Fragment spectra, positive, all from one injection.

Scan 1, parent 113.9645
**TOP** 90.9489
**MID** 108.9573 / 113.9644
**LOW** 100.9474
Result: Probably not a sample metabolite as such: iron adduct ion, FeC2H4NO+. Estimated probability 0.96. It comes off at 11.0 min.

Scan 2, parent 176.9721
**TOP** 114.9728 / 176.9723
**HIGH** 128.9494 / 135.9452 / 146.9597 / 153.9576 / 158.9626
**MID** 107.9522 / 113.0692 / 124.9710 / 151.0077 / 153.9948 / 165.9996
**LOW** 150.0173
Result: Reads as inorganic or metal-containing ion. Estimated probability 0.80. It comes off at 11.0 min.

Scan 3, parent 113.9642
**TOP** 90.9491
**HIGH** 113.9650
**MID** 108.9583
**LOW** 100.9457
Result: Probably not a sample metabolite as such: iron adduct ion, FeC2H4NO+. Estimated probability 0.96. It comes off at 11.0 min.

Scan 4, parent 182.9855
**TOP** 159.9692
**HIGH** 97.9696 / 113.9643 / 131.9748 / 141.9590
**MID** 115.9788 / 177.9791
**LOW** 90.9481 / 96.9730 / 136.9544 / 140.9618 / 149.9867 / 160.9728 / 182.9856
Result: Reads as inorganic or metal-containing ion. Estimated probability 0.80. It comes off at 11.0 min.

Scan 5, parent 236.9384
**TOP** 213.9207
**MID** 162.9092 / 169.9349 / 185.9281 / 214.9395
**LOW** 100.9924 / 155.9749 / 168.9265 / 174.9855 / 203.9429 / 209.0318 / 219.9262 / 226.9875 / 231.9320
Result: Reads as inorganic or metal-containing ion. Estimated probability 0.65. It comes off at 11.0 min.

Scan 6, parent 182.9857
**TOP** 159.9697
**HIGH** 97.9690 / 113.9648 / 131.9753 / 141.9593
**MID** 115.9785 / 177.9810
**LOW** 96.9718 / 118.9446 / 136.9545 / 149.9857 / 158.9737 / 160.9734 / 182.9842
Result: Reads as inorganic or metal-containing ion. Estimated probability 0.80. It comes off at 11.0 min.

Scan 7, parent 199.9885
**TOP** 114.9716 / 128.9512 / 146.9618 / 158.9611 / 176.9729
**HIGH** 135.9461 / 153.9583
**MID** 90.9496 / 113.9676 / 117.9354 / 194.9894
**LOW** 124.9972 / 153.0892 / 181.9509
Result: Reads as inorganic or metal-containing ion. Estimated probability 0.80. It comes off at 11.0 min.

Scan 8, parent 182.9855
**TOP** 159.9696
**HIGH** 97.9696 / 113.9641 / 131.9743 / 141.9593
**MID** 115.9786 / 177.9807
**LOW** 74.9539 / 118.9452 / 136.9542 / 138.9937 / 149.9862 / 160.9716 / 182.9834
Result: Reads as inorganic or metal-containing ion. Estimated probability 0.80. It comes off at 11.0 min.

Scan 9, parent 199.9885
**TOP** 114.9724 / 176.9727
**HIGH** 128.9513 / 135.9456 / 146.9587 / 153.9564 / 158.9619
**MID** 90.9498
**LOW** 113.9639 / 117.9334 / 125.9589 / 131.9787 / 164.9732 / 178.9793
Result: Reads as inorganic or metal-containing ion. Estimated probability 0.80. It comes off at 11.0 min.

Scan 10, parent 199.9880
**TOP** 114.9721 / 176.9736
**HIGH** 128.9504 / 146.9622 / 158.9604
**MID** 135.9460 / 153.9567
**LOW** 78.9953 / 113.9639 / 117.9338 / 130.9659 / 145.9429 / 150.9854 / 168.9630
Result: Reads as inorganic or metal-containing ion. Estimated probability 0.80. It comes off at 11.0 min.

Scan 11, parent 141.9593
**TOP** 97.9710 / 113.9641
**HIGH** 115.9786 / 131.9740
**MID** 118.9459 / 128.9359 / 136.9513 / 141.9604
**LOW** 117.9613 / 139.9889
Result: Reads as inorganic or metal-containing ion. Estimated probability 0.80. It comes off at 11.1 min.

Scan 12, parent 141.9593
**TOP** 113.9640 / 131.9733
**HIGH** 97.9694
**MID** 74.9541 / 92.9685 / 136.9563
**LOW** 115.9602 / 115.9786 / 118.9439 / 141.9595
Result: Reads as inorganic or metal-containing ion. Estimated probability 0.80. It comes off at 11.1 min.

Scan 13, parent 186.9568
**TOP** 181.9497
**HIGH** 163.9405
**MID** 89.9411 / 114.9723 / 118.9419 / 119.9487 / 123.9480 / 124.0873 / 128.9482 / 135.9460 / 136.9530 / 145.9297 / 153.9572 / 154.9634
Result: Reads as inorganic or metal-containing ion. Estimated probability 0.80. It comes off at 11.1 min.

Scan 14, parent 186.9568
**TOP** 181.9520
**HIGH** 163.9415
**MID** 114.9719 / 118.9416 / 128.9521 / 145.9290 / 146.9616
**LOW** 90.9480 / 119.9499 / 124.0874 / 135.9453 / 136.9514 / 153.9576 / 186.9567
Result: Reads as inorganic or metal-containing ion. Estimated probability 0.80. It comes off at 11.1 min.

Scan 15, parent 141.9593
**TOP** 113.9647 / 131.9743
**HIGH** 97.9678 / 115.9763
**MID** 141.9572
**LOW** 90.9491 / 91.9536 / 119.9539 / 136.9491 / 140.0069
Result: Reads as inorganic or metal-containing ion. Estimated probability 0.80. It comes off at 11.2 min.

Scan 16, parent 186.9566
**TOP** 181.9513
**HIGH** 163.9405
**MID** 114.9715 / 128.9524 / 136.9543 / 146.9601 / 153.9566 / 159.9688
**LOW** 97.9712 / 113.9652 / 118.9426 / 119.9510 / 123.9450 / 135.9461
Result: Reads as inorganic or metal-containing ion. Estimated probability 0.80. It comes off at 11.2 min.

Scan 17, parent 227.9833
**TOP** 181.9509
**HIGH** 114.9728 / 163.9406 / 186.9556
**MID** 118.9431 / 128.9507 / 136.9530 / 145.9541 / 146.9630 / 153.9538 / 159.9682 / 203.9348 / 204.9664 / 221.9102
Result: Reads as inorganic or metal-containing ion. Estimated probability 0.80. It comes off at 11.2 min.

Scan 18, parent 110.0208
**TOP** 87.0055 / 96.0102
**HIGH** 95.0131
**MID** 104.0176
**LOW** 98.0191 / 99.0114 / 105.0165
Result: Probably not a sample metabolite as such: magnesium adduct ion, MgC2H4N3O+. A better scan would help confirm this. Estimated probability 0.90. It comes off at 11.2 min.

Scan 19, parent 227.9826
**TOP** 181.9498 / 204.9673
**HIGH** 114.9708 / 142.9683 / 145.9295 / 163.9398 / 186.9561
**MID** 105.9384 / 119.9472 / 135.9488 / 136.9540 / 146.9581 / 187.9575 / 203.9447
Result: Reads as inorganic or metal-containing ion. Estimated probability 0.80. It comes off at 11.2 min.

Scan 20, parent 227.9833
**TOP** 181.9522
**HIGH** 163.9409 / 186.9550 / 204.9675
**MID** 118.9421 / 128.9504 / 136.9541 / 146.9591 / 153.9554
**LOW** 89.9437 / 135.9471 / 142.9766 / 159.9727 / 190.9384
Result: Reads as inorganic or metal-containing ion. Estimated probability 0.80. It comes off at 11.2 min.

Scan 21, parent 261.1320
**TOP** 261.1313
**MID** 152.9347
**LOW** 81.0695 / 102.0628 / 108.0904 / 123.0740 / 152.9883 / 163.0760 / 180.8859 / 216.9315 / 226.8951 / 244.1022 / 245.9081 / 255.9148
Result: Precursor loses C6H12O6 to 81.0695. Small ions: 81.0695 C6H9+. It comes off at 11.2 min.

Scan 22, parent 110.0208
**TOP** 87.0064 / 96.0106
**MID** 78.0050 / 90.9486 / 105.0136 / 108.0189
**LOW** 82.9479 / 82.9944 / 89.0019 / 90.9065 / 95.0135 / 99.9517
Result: Unknown. It comes off at 11.3 min.

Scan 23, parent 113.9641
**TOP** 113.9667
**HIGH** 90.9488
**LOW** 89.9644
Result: Probably not a sample metabolite as such: iron adduct ion, FeC2H4NO+. A better scan would help confirm this. Estimated probability 0.95. It comes off at 11.5 min.

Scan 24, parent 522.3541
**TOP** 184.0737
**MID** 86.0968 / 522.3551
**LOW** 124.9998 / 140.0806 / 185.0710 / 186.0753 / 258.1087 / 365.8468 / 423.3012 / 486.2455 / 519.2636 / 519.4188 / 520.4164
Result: Composition C26H53NO7P+; not identified further. A better scan would help confirm this. Estimated probability 0.97. It comes off at 11.7 min.
Peaks: 86.0968 = C5H12N+; 184.0737 = C5H15NO4P+; 522.3551 = C26H53NO7P+ precursor

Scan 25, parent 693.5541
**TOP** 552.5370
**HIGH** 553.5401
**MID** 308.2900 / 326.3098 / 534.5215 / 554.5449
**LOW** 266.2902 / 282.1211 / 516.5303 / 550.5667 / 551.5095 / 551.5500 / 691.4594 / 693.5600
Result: Probably PE-Cer 35:0;O3, C37H77N2O7P, as [M+H]+. Estimated probability 0.88. It comes off at 11.7 min.
Peaks: 551.5500 = C35H71N2O2+ (loss of C2H7O5P); 552.5370 = C35H70NO3+ (loss of C2H8NO4P); 693.5600 = C37H78N2O7P+ precursor

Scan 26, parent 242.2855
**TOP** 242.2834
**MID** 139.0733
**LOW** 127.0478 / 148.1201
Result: Best ion formula, uncertain: C16H36N+. A better scan would help confirm this. It comes off at 11.8 min.

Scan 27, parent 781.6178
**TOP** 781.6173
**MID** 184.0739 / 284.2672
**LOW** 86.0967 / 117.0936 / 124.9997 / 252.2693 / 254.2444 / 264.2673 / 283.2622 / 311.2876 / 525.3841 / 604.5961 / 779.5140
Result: Small ions: 86.0967 C5H12N+. It comes off at 11.9 min.

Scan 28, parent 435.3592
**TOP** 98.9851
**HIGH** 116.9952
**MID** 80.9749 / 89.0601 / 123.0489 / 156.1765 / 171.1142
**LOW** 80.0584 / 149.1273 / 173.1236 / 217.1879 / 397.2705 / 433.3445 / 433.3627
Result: [M+H]+ of C24H51O4P; a weak lead is Tris(2-ethylhexyl)phosphate, CCCCC(CC)COP(=O)(OCC(CC)CCCC)OCC(CC)CCCC or something close to it. Class: Organic phosphoric acids and derivatives. Estimated probability 0.57. It comes off at 12.0 min.
Peaks: 98.9851 = H4O4P+
Candidates for C24H51O4P [M+H]+, with the chance of each: Tris(2-ethylhexyl)phosphate, CCCCC(CC)COP(=O)(OCC(CC)CCCC)OCC(CC)CCCC 0.33; other 0.67

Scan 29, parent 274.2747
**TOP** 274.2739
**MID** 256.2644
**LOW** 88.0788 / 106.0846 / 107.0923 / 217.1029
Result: Likely formula C16H35NO2 ([M+H]+, ion C16H36NO2+). It comes off at 12.0 min.

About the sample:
Organism or sample type: Homo sapiens
Mass spectrometer: maXis
Preparation in this study: Fecal samples extracted with ethanol; C18 reversed-phase UPLC on a Bruker maXis Impact, positive-mode LC-MS/MS.
Study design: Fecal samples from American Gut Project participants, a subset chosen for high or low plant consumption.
Extract: ethanol
Material: feces
Method: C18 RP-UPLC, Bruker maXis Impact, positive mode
Project: AGP high/low plant consumption subset
